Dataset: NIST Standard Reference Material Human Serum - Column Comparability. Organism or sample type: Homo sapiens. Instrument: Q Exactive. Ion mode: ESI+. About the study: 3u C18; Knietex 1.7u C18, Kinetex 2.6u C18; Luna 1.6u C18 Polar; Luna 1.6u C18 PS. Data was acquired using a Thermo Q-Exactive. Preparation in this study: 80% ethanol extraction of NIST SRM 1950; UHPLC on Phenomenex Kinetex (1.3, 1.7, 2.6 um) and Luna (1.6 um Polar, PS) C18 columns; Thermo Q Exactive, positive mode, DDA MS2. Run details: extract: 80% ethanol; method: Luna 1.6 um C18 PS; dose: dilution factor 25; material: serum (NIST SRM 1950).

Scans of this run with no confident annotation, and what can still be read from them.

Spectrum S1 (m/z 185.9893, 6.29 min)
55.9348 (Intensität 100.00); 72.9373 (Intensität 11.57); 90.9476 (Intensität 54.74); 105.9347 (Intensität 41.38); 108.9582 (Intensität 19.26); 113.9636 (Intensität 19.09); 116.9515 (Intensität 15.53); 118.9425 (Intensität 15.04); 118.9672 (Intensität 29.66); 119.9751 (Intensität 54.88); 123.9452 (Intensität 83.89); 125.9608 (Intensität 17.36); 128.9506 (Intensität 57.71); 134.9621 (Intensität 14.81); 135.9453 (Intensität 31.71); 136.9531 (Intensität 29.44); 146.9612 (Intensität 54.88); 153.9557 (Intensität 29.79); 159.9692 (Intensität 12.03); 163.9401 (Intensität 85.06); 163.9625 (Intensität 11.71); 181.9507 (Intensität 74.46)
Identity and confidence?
Reads as inorganic or metal-containing ion.

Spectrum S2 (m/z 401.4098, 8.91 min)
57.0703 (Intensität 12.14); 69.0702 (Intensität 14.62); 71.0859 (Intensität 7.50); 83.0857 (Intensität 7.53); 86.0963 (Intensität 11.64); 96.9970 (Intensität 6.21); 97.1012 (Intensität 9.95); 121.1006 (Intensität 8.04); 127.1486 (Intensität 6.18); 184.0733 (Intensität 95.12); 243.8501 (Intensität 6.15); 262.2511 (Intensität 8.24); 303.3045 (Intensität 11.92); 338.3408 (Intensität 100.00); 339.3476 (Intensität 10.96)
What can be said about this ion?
No annotation.

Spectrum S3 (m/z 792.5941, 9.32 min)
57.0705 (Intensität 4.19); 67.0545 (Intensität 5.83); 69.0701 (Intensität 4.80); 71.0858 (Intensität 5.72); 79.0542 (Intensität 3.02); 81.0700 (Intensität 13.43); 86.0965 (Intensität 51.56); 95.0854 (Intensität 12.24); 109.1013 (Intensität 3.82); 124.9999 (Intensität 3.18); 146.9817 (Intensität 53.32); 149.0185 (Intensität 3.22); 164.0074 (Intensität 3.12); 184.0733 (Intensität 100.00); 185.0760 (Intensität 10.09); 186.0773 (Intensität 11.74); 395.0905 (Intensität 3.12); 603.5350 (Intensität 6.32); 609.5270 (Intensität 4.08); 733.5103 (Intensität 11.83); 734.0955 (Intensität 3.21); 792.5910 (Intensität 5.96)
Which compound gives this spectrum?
Not annotated.

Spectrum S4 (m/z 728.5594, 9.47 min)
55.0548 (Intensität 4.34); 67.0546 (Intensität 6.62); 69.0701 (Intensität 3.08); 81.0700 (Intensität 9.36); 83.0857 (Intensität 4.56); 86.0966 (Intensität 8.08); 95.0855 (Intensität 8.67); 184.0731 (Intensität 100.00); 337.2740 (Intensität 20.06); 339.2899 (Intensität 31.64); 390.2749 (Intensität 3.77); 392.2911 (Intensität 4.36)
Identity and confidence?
Main product ions: 339.2899 C21H39O3+, 184.0731 C5H15NO4P+. Tentative composition C41H79NO7P+.

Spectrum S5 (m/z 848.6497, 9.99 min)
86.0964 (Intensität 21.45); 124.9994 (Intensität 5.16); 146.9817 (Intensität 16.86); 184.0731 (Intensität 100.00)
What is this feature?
Likely formula C50H90NO7P ([M+H]+, ion C50H91NO7P+).

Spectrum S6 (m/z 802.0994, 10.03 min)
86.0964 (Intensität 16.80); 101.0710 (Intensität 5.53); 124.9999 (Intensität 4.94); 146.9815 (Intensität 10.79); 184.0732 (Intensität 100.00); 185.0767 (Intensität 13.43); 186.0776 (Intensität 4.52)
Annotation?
Unassigned.

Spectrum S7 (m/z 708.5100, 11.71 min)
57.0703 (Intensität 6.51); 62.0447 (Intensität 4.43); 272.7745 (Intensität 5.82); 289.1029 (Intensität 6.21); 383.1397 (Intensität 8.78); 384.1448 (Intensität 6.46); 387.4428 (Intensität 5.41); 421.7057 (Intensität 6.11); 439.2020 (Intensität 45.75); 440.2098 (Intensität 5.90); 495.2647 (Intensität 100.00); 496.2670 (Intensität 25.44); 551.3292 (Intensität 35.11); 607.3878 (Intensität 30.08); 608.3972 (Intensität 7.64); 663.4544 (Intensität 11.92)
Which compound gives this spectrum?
Precursor loses C2H7N to 663.4544.

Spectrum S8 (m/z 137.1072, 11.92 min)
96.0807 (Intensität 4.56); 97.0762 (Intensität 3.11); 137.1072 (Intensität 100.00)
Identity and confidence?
The ion is C8H13N2+. A better scan would help confirm this.

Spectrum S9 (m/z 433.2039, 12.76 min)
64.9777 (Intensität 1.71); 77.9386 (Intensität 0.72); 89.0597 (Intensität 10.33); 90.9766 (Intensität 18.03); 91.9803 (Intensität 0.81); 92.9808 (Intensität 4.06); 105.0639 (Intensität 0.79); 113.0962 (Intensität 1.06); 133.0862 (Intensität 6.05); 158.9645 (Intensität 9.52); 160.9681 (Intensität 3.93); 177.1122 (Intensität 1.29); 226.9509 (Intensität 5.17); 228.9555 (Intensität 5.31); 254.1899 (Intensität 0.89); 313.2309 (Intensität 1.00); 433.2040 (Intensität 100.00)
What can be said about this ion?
Unassigned.

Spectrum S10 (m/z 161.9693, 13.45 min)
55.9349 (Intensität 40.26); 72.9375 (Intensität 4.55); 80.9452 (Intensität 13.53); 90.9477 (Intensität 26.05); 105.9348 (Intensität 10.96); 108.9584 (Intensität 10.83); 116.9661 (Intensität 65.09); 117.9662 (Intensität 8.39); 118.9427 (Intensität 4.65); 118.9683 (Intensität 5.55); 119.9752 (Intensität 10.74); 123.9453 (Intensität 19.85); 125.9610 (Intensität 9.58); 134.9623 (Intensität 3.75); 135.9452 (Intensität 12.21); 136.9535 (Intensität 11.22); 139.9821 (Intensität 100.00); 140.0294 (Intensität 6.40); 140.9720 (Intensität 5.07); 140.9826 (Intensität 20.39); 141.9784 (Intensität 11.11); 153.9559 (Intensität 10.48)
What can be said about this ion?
Reads as inorganic or metal-containing ion.
